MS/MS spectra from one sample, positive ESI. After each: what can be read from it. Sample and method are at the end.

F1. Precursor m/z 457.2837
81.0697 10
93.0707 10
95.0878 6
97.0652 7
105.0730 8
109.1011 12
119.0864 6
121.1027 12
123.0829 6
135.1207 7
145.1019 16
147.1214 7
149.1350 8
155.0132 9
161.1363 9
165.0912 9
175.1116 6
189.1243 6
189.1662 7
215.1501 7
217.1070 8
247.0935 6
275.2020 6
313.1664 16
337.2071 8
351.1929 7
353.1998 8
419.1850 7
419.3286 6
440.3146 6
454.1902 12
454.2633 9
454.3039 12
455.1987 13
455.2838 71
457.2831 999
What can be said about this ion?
Ion formula probably C22H42NaO8+. This ion alone may not settle the call. Retention 399 s.

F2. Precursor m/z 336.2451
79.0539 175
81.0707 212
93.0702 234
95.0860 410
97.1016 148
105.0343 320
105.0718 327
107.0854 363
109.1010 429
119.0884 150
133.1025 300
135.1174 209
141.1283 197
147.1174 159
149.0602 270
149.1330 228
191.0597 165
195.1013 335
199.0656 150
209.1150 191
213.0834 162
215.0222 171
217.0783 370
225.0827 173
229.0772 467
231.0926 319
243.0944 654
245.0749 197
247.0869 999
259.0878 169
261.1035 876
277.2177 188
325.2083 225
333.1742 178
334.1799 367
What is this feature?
Reads as calcium adduct ion (CaC15H38NO4+). (p = 0.54). Retention 371 s.

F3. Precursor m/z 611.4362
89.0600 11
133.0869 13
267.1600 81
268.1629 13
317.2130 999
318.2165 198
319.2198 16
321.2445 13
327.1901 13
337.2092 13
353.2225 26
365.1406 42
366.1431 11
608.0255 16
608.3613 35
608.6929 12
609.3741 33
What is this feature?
Ion formula probably C36H60NaO6+. (p = 0.72). Retention 409 s.

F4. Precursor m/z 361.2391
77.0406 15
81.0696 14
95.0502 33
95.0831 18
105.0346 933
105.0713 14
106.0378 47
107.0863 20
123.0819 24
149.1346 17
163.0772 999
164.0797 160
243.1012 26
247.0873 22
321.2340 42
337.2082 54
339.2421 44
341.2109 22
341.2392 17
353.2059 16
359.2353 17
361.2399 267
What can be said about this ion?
Formula candidates: C20H34NaO4+, score 0.13. Retention 410 s.

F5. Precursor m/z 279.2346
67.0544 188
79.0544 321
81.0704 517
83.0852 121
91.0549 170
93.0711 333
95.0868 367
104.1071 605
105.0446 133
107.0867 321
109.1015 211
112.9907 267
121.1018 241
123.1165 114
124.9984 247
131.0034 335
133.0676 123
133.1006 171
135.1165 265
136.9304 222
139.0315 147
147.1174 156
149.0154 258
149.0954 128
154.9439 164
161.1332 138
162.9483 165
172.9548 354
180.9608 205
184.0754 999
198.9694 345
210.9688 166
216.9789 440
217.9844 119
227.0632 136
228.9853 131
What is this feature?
By mass alone: 107.0867 C8H11+, 95.0868 C7H11+, 93.0711 C7H9+, 83.0852 C6H11+. Retention 377 s.

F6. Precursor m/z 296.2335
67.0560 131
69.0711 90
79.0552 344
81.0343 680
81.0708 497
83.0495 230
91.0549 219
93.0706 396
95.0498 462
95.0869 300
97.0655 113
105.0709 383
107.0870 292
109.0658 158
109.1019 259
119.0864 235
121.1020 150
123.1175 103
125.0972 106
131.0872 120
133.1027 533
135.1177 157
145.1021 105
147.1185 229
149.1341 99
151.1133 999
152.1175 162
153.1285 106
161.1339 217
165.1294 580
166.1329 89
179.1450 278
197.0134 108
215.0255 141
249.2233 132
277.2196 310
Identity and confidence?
Formula candidates: C16H30N3O2+, score 0.81. Under C16H30N3O2+: assigned ions: 179.1450 C12H19O+, 165.1294 C11H17O+, 161.1339 C12H17+, 153.1285 C10H17O+, 151.1133 C10H15O+, 149.1341 C11H17+, 147.1185 C11H15+, 145.1021 C11H13+, 135.1177 C10H15+, 133.1027 C10H13+, 131.0872 C10H11+, 125.0972 C8H13O+, 123.1175 C9H15+, 121.1020 C9H13+, 119.0864 C9H11+, 109.1019 C8H13+, 109.0658 C7H9O+, 107.0870 C8H11+, 105.0709 C8H9+, 97.0655 C6H9O+, 95.0869 C7H11+, 95.0498 C6H7O+, 93.0706 C7H9+, 91.0549 C7H7+, 83.0495 C5H7O+, 81.0708 C6H9+, 81.0343 C5H5O+, 79.0552 C6H7+, 69.0711 C5H9+, 67.0560 C5H7+. Retention 404 s.

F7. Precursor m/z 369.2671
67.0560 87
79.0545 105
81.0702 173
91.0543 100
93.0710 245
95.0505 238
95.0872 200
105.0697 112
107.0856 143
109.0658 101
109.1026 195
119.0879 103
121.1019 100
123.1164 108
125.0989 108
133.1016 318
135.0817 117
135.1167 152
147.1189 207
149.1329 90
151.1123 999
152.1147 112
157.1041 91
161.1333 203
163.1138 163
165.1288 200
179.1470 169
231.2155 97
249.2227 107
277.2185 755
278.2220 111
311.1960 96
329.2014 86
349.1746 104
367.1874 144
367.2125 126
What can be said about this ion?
Probably MG 18:3;O, C21H36O5, as [M+H]+. (p = 0.71). Retention 380 s.
Annotated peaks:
277.2185 C18H29O2+
249.2227 C17H29O+
165.1288 C11H17O+
163.1138 C11H15O+
161.1333 C12H17+
151.1123 C10H15O+
149.1329 C11H17+
147.1189 C11H15+
135.1167 C10H15+
135.0817 C9H11O+
133.1016 C10H13+
123.1164 C9H15+
121.1019 C9H13+
109.1026 C8H13+
109.0658 C7H9O+
107.0856 C8H11+
105.0697 C8H9+
95.0872 C7H11+
95.0505 C6H7O+
93.0710 C7H9+
91.0543 C7H7+
81.0702 C6H9+
79.0545 C6H7+
67.0560 C5H7+

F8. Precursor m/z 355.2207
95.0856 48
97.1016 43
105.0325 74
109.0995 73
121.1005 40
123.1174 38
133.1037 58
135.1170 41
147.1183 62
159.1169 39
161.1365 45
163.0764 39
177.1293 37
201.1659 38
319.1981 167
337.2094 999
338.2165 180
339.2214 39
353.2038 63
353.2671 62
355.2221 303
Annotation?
Mass differences fit H2O to 337.2094, 2 H2O to 319.1981. Retention 410 s.

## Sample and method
Source: Homo sapiens
Instrument: impact
Material: feces
Clinical group: type 1 diabetes
Extract: methanol-water (1:1)
Method: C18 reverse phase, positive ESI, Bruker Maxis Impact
Project: SEED Grants - - Fecal
